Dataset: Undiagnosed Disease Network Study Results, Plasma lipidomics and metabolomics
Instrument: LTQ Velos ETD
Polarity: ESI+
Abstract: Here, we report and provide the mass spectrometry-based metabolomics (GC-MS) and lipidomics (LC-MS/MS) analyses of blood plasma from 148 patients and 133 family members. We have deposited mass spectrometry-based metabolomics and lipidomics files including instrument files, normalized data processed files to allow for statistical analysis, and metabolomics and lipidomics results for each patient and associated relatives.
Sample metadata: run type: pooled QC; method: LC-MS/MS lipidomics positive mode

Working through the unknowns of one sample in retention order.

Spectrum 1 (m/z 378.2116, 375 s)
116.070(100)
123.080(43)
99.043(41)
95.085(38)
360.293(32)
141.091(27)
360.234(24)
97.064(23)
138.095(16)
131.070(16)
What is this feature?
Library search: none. No formula scored well. Small ions: 141.091 C8H13O2+, 131.070 C6H11O3+, 123.080 C8H11O+, 116.070 C5H10NO2+, 95.085 C7H11+.

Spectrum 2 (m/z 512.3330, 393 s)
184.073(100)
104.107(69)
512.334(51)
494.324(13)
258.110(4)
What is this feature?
Tentatively the lipid LPC 16:0;O (C24H50NO8P, [M+H]+).
Fragment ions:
512.334 precursor
494.324 C24H49NO7P+ (loss of H2O)
258.110 C8H21NO6P+
184.073 C5H15NO4P+
104.107 C5H14NO+

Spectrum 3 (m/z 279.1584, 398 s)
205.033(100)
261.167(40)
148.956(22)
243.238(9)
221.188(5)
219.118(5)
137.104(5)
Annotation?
The ion is C16H23O4+. This scan alone may not settle the call. Some main peaks are unassigned, so the spectrum may be mixed.

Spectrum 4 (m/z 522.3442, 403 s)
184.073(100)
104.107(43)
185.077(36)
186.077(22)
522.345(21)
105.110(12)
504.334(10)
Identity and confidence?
Tentatively the lipid LPC 18:2 (C26H50NO7P, [M+H]+). What was isolated is the M+2 isotope of that ion.

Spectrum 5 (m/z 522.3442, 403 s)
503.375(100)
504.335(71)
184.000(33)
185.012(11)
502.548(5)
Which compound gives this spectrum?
Best ion formula, uncertain: C26H51NO7P+. What was isolated is the M+2 isotope of that ion.

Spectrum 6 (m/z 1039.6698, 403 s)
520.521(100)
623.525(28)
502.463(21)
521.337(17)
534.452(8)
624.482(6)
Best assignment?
Best ion formula, uncertain: C52H101N2O14P2+. This scan alone may not settle the call. Some main peaks are unassigned, so the spectrum may be mixed.

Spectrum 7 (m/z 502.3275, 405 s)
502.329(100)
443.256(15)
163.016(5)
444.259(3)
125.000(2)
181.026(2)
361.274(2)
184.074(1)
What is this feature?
Best ion formula, uncertain: C26H49NO6P+.
Fragment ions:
502.329 precursor
443.256 C23H40O6P+ (loss of C3H9N)
361.274 C23H37O3+
184.074 C5H15NO4P+
181.026 C5H10O5P+
163.016 C5H8O4P+
125.000 C2H6O4P+

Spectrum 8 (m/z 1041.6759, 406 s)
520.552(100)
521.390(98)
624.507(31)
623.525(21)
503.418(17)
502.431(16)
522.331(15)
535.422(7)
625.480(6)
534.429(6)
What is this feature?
Best ion formula, uncertain: C52H101N2O14P2+. What was isolated is the M+2 isotope of that ion.

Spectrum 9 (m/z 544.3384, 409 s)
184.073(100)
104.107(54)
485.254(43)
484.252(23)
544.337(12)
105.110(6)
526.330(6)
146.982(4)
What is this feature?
Likely the lipid LPC 20:4 (C28H50NO7P, [M+H]+).
Fragment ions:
544.337 precursor
526.330 C28H49NO6P+ (loss of H2O)
184.073 C5H15NO4P+
104.107 C5H14NO+

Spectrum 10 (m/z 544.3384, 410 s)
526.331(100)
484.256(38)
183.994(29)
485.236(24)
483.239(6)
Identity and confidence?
Best ion formula, uncertain: C28H51NO7P+.

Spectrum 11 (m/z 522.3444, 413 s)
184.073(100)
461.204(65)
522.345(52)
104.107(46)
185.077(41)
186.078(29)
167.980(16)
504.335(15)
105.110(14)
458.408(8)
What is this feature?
Best ion formula, uncertain: C26H51NO7P+. What was isolated is the M+2 isotope of that ion.

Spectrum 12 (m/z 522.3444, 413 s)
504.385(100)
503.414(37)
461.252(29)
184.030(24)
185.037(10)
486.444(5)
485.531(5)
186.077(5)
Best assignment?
Best ion formula, uncertain: C26H51NO7P+. What was isolated is the M+2 isotope of that ion.

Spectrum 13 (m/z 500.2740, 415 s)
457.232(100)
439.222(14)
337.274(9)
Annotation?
Tentatively the lipid LPE 18:2 (C23H44NO7P, [M+Na]+).
Fragment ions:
457.232 C21H39NaO7P+ (loss of C2H5N)
439.222 C21H37NaO6P+ (loss of C2H7NO)
337.274 C21H37O3+

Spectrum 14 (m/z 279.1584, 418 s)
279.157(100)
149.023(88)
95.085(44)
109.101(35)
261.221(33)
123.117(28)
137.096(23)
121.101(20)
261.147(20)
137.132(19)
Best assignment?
Likely formula C16H22O4 ([M+H]+, ion C16H23O4+). Likely class: Benzene and substituted derivatives.
Fragment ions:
279.157 precursor
261.147 C16H21O3+ (loss of H2O)
149.023 C8H5O3+
137.132 C10H17+
137.096 C9H13O+
123.117 C9H15+
121.101 C9H13+
109.101 C8H13+
95.085 C7H11+
Candidates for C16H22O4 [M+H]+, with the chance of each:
Dibutyl phthalate, CCCCOC(=O)c1ccccc1C(=O)OCCCC: 20%
Diisobutyl phthalate, CC(C)COC(=O)c1ccccc1C(=O)OCC(C)C: 11%
MEHP, CCCCC(CC)COC(=O)c1ccccc1C(=O)O: 6%
Octyl hydrogen phthalate, CCCCCCCCOC(=O)c1ccccc1C(=O)O: 4%
other: 59%

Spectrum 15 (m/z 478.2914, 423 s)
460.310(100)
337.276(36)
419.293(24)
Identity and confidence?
The ion is C23H45NO7P+. This scan alone may not settle the call. Some main peaks are unassigned, so the spectrum may be mixed.

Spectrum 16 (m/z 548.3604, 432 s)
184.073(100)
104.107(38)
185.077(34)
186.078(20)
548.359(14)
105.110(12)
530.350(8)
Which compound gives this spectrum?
Tentatively the lipid LPC 20:3 (C28H52NO7P, [M+H]+). What was isolated is the M+2 isotope of that ion.

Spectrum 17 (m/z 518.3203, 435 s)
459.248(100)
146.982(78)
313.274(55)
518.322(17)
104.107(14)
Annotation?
Tentatively the lipid LPC 16:0 (C24H50NO7P, [M+Na]+).
Fragment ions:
518.322 precursor
459.248 C21H41NaO7P+ (loss of C3H9N)
313.274 C19H37O3+
146.982 C2H5NaO4P+
104.107 C5H14NO+

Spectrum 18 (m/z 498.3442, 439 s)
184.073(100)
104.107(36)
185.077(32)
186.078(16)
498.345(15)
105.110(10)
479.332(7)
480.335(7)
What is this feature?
Best ion formula, uncertain: C24H51NO7P+. What was isolated is the M+2 isotope of that ion.

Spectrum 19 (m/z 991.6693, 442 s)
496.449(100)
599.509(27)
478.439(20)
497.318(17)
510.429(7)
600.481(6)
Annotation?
Best ion formula, uncertain: C48H101N2O14P2+.
Fragment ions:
478.439 C27H61NO3P+

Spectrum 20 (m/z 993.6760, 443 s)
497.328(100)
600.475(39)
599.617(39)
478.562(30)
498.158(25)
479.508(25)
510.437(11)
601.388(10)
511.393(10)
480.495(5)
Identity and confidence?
The ion is C48H101N2O14P2+. What was isolated is the M+2 isotope of that ion.

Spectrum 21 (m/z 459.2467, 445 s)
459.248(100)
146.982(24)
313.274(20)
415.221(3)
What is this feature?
[M+Na]+ of C21H41O7P; a weak lead is C=COP(=O)(O)OCC(O)COC(=O)CCCCCCCCCCCCCCC or something close to it. Likely class: Glycerophospholipids.
Fragment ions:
459.248 precursor
415.221 C19H37NaO6P+ (loss of C2H4O)
313.274 C19H37O3+
146.982 C2H5NaO4P+
Candidates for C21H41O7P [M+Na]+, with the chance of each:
C=COP(=O)(O)OCC(O)COC(=O)CCCCCCCCCCCCCCC: 25%
CCCCCCCCCCCCCCCC(=O)OCC(O)COP1(=O)OCCO1 (in silico): 10%
other: 65%

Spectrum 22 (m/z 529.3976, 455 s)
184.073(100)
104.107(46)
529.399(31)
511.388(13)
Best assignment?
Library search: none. Formula candidates: C32H53N2O4+ (score 0.83, explains 89%). The first would be C32H52N2O4 as [M+H]+. If C32H53N2O4+: assigned ions: 511.388 C32H51N2O3+, 104.107 C5H14NO+. Neutral losses: H2O to 511.388.

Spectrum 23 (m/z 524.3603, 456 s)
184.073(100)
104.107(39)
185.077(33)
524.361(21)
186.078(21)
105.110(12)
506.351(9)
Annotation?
Best ion formula, uncertain: C26H53NO7P+. Likely class: Glycerophospholipids. What was isolated is the M+2 isotope of that ion.

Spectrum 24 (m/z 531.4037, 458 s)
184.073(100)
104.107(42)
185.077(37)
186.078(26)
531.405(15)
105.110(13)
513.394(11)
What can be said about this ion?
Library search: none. No formula scored well. Neutral losses: H2O to 513.394. Small ions: 104.107 C5H14NO+.

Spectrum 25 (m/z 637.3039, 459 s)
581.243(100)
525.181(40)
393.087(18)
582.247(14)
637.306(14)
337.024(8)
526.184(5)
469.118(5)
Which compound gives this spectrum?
Best ion formula, uncertain: C33H51O8P2+.
Fragment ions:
637.306 precursor
581.243 C29H43O8P2+ (loss of C4H8)
525.181 C25H35O8P2+
469.118 C21H27O8P2+
393.087 C15H23O8P2+
337.024 C11H15O8P2+
Candidates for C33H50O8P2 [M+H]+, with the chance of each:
CC(C)(C)c1ccc(OP2(=O)OCC3(CO2)COP(=O)(Oc2ccc(C(C)(C)C)cc2C(C)(C)C)OC3)c(C(C)(C)C)c1: 47%
other: 53%

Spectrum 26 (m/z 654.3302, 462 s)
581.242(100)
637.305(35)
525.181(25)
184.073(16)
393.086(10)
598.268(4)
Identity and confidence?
Best ion formula, uncertain: C33H54NO8P2+.
Fragment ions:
637.305 C33H51O8P2+ (loss of NH3)
598.268 C29H46NO8P2+ (loss of C4H8)
581.242 C29H43O8P2+ (loss of C4H11N)
525.181 C25H35O8P2+
393.086 C15H23O8P2+
184.073 C5H15NO4P+
Candidates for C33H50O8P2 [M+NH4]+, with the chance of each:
CC(C)(C)c1ccc(OP2(=O)OCC3(CO2)COP(=O)(Oc2ccc(C(C)(C)C)cc2C(C)(C)C)OC3)c(C(C)(C)C)c1: 33%
other: 67%

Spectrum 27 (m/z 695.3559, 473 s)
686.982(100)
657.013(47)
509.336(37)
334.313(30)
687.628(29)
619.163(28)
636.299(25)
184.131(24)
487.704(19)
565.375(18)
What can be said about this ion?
Best ion formula, uncertain: C35H57N2O8P2+. This ion alone may not settle the call. Some main peaks are unassigned, so the spectrum may be mixed.

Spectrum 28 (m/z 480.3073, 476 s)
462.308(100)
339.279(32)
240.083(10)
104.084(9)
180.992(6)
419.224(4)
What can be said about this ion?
Best ion formula, uncertain: C23H47NO7P+. This scan alone may not settle the call. Some main peaks are unassigned, so the spectrum may be mixed.

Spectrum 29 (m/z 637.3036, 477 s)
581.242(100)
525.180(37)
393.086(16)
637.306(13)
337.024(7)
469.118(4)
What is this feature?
Best ion formula, uncertain: C33H51O8P2+. This ion alone may not settle the call.
Fragment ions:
637.306 precursor
581.242 C29H43O8P2+ (loss of C4H8)
525.180 C25H35O8P2+
469.118 C21H27O8P2+
393.086 C15H23O8P2+
337.024 C11H15O8P2+

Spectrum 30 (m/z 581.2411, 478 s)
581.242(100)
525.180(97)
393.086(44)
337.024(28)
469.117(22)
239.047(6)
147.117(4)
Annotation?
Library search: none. Formula candidates: C29H43O8P2+ (score 0.32, explains 100%). Neutral losses: C4H8 to 525.180.
